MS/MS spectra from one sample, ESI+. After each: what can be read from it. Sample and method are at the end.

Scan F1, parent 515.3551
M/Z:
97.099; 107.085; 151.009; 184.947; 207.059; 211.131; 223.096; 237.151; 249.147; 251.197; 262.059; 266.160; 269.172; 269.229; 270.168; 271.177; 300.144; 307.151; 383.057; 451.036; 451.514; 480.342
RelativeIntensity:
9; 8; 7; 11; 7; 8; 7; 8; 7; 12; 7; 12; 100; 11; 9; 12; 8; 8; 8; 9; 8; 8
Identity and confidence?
Likely the lipid MG 10:0 (C13H26O4, [2M+Na]+). Another ion of the same compound would help confirm this. RT = 5.0 min.
Peaks: 269.229 C20H29+; 269.172 C13H26NaO4+; 251.197 C14H28NaO2+; 237.151 C14H21O3+; 97.099 C7H13+

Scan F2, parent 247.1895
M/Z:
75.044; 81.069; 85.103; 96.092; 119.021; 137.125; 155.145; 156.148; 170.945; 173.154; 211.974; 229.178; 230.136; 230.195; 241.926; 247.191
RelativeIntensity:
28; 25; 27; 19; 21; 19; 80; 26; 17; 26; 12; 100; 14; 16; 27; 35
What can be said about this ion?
[M+H]+ of MG 10:0, C13H26O4. RT = 5.0 min

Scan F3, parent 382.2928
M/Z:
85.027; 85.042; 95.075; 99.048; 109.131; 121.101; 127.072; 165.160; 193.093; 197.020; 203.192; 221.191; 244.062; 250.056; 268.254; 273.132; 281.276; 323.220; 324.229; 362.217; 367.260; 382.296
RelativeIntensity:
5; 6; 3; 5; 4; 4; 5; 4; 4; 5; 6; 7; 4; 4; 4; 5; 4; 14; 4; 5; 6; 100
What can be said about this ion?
Best ion formula, uncertain: C22H40NO4+. This scan alone may not settle the call. RT = 5.2 min

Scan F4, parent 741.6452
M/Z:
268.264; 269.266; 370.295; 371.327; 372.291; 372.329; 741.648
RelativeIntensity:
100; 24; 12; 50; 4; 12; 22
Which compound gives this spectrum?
Best ion formula, uncertain: C42H85N4O6+. RT = 5.2 min.
Peaks: 741.648 C42H85N4O6+ (precursor); 370.295 C21H40NO4+; 268.264 C17H34NO+

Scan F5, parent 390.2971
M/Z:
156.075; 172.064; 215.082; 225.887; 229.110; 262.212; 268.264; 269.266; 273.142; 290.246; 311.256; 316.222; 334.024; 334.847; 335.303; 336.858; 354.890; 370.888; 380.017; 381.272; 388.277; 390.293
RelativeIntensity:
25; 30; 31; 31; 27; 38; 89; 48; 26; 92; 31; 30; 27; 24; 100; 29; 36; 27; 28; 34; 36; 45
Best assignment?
Best ion formula, uncertain: C24H40NO3+. This scan alone may not settle the call. Much of the strong signal is not assigned to this ion. RT = 5.3 min

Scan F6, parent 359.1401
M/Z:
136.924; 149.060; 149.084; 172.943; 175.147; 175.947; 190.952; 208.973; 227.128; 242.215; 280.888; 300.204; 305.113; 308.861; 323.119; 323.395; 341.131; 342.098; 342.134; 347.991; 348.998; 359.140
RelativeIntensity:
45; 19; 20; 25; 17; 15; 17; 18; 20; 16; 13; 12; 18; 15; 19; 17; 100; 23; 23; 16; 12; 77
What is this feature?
Mass differences fit H2O to 341.131, 2 H2O to 323.119. No confident formula. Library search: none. RT = 5.5 min

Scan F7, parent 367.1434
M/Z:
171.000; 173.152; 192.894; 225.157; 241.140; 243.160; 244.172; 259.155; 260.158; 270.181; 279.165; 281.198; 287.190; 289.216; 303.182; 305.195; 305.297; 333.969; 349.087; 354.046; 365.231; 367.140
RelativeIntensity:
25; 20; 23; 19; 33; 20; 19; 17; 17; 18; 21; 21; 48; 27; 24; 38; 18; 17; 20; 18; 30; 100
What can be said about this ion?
Mass differences fit SO3 to 287.190. No confident formula. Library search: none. RT = 5.8 min

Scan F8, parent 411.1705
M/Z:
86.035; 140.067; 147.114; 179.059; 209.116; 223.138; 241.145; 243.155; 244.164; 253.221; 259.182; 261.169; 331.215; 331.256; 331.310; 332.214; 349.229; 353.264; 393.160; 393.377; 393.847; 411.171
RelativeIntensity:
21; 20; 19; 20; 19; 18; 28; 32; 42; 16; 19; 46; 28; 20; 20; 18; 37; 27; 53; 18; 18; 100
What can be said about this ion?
Mass differences fit H2O to 393.160, SO3 to 331.215. No confident formula. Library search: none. RT = 6.1 min

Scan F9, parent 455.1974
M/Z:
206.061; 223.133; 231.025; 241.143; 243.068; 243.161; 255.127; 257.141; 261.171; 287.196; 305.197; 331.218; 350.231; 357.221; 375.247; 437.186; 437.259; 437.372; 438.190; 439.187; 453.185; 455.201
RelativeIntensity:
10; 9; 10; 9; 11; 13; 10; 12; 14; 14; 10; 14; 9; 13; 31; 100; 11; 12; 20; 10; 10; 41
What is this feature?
Mass differences fit H2O to 437.186, H3PO4 to 357.221. Formula candidates: C18H36N2O7PS+ (87% of fragment height). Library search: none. RT = 6.2 min

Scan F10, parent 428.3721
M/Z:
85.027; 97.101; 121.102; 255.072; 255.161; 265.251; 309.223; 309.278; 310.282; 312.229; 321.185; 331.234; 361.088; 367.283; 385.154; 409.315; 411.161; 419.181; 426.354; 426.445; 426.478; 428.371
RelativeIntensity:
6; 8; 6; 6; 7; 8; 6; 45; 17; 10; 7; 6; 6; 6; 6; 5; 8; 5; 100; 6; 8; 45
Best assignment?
Best ion formula, uncertain: C25H50NO4+. RT = 6.2 min

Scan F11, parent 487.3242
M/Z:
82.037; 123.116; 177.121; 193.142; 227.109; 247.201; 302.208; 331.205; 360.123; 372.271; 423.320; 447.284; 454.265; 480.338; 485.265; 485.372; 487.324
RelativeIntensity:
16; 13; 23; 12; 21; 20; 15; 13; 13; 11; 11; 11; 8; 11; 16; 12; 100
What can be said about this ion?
Best ion formula, uncertain: C24H48NaO8+. Another ion of the same compound would help confirm this. RT = 7.5 min

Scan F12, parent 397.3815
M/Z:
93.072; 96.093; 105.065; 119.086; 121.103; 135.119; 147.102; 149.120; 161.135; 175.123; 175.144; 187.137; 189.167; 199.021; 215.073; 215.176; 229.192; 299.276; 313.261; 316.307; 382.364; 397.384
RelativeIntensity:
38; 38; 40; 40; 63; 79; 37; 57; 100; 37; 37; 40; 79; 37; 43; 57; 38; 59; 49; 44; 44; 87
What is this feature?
Low-mass fragments fit 121.103 C9H13+. No confident formula. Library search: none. RT = 7.9 min

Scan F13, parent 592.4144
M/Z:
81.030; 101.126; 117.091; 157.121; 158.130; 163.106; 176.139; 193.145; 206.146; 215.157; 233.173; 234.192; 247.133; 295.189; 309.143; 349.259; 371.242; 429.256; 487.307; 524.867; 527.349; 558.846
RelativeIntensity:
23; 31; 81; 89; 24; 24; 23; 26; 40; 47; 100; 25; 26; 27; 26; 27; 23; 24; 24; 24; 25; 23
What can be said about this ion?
Low-mass fragments fit 163.106 C6H15N2O3+. No confident formula. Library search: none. RT = 8.2 min

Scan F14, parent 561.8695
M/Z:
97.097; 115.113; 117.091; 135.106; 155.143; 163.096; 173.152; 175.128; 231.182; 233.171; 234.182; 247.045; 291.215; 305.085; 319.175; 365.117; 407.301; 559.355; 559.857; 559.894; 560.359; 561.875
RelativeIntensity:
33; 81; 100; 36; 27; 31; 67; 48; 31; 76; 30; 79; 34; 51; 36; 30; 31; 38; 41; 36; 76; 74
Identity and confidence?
No confident formula. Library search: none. RT = 8.4 min

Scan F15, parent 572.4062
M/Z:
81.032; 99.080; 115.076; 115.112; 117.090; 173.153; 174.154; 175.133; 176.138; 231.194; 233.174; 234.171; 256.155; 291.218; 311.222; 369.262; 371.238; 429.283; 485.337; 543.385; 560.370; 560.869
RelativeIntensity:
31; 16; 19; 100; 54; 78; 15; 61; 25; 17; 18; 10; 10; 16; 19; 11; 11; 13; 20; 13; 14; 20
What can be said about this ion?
No confident formula. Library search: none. RT = 8.4 min

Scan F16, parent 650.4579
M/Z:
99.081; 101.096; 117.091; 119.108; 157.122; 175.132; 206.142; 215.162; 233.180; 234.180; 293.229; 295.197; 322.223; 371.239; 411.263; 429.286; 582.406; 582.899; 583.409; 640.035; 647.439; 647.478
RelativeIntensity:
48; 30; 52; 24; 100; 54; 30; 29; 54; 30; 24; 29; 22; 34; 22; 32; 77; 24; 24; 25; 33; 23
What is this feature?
Low-mass fragments fit 119.108 C6H15O2+. Formula candidates: C37H64NO8+ (83% of fragment height). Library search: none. RT = 8.6 min

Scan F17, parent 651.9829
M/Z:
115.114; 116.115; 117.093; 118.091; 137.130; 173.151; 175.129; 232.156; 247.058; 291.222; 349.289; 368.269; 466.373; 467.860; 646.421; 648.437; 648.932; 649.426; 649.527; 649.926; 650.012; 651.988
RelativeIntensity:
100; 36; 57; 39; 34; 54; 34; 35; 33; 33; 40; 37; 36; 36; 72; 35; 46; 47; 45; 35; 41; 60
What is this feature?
Low-mass fragments fit 117.093 C6H13O2+. No confident formula. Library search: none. RT = 8.9 min

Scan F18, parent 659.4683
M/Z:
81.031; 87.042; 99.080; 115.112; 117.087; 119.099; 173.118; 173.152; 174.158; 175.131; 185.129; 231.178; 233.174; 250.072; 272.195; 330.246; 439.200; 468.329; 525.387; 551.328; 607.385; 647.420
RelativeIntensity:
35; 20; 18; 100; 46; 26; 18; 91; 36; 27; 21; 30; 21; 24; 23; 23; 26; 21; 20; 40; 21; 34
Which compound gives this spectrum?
Low-mass fragments fit 174.158 C8H20N3O+, 87.042 C4H7O2+. No confident formula. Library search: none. RT = 8.9 min

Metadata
Species: Homo sapiens
Instrument: maXis
Material: skin swab, armpit
Method: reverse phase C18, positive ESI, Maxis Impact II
Time: Week 6
Clinical group: healthy
Study: Lululemon clothes study
MassIVE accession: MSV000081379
